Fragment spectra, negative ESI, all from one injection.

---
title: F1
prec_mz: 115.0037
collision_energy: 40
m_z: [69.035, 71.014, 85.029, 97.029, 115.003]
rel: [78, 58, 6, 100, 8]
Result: Composition C4H3O4-; not identified further. Some main peaks are unassigned, so the spectrum may be mixed. The spectrum may be mixed. It comes off at 4.8 min.

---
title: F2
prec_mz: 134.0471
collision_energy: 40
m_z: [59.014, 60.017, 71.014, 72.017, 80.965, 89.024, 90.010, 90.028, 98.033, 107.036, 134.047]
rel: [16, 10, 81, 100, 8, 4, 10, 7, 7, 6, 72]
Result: Composition C5H4N5-; not identified further. Some main peaks are unassigned, so the spectrum may be mixed. The spectrum may be mixed. It comes off at 4.8 min.

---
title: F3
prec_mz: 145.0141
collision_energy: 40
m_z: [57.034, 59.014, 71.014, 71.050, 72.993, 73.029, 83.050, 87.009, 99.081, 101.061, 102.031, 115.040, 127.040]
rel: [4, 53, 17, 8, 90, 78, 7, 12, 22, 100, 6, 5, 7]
ion: ["C3H5O- (loss of C2O4)", "C2H3O2- (loss of C3H2O3)", "C3H3O2- (loss of C2H2O3)", null, "C2HO3- (loss of C3H4O2)", "C3H5O2- (loss of C2O3)", null, "C3H3O3- (loss of C2H2O2)", null, null, null, null, null]
Result: Composition C5H5O5-; not identified further. The spectrum may be mixed. It comes off at 5.0 min.

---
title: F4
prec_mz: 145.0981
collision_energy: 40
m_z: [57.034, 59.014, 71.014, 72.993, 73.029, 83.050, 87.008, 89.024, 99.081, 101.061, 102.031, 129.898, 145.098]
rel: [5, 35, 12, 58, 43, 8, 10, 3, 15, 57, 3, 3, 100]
ion: ["C3H5O- (loss of C3H8N2O)", "C2H3O2- (loss of C4H10N2)", "C3H3O2- (loss of C3H10N2)", null, "C3H5O2- (loss of C3H8N2)", "C5H7O- (loss of CH6N2O)", null, null, null, "C5H9O2- (loss of CH4N2)", null, null, "C6H13N2O2- precursor"]
Result: Composition C6H13N2O2-; not identified further. The spectrum may be mixed. It comes off at 5.0 min.

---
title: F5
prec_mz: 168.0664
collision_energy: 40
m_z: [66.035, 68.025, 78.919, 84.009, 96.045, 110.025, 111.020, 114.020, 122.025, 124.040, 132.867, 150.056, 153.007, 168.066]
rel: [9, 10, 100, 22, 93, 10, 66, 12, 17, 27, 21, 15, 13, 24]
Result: Tentative composition C8H10NO3-. The spectrum may be mixed. It comes off at 5.3 min.

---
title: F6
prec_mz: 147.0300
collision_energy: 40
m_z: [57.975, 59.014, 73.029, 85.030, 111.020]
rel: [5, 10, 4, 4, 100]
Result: Tentative composition C5H7O5-. Some main peaks are unassigned, so the spectrum may be mixed. The spectrum may be mixed. It comes off at 5.3 min.

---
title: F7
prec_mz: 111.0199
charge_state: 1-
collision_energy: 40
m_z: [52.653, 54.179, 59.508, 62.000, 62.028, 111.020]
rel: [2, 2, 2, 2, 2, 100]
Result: Tentative composition C4H3N2O2-. A better scan would help confirm this. It comes off at 5.5 min.

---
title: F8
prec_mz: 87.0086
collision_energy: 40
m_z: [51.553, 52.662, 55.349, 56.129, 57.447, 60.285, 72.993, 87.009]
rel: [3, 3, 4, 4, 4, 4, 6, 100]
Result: Composition C3H3O3-; not identified further. Another ion of the same compound would help confirm this. It comes off at 5.6 min.

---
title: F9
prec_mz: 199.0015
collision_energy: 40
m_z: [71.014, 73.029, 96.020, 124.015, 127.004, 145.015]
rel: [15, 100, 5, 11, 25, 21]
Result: Formula candidates: C4H8O7P- 0.79; C5H8ClO6- 0.21. The first would be C4H9O7P as [M-H]-. If C4H8O7P-: assigned ions: 73.029 C3H5O2-, 71.014 C3H3O2-. It comes off at 5.7 min.

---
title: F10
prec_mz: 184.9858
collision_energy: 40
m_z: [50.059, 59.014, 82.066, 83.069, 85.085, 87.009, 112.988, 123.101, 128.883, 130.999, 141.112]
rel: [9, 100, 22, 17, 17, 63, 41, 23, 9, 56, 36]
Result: Formula candidates: C4H6ClO6- 0.19. Neutral losses: H3PO4 to 87.009. Fragments with one fitting formula: 87.009 C3H3O3-, 59.014 C2H3O2-. The spectrum may be mixed. It comes off at 5.8 min.

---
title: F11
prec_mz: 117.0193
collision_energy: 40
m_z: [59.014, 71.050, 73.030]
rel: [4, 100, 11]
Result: Composition C4H5O4-; not identified further. A better scan would help confirm this. The spectrum may be mixed. It comes off at 5.9 min.

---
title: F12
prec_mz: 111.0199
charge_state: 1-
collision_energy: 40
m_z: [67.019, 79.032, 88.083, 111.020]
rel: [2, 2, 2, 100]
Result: Ion C4H3N2O2-, likely [M-H]- of C4H4N2O2; structure open. It comes off at 6.0 min.

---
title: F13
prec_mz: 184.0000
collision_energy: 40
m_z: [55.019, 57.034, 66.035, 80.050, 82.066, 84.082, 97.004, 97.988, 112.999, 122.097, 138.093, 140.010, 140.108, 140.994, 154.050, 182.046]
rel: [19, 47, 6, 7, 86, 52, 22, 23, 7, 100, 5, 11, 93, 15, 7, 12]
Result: Unknown. The spectrum may be mixed. It comes off at 6.0 min.

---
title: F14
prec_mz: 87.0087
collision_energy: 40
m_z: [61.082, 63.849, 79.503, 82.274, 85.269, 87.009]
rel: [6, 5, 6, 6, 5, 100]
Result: Composition C3H3O3-; not identified further. Another ion of the same compound would help confirm this. It comes off at 6.2 min.

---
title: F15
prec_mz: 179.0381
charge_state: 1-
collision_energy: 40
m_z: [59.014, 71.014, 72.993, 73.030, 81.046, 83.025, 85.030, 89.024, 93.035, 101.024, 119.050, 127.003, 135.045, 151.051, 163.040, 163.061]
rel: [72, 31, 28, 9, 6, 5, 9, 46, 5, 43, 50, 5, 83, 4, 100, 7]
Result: Fragments with one fitting formula: 101.024 C4H5O3-, 89.024 C3H5O3-, 85.030 C4H5O2-, 73.030 C3H5O2-, 72.993 C2HO3-, 71.014 C3H3O2-, 59.014 C2H3O2-. Commonly read as 89.024 (lactate), though other structures fit. It comes off at 6.2 min.

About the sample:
Source given for the study: Homo sapiens
Instrument: Thermo Q Exactive Plus Orbitrap
Run details: material: Brain; chromatography: HILIC; Water''s Xbridge amide (100 x 3mm, 3.5 um)
Study: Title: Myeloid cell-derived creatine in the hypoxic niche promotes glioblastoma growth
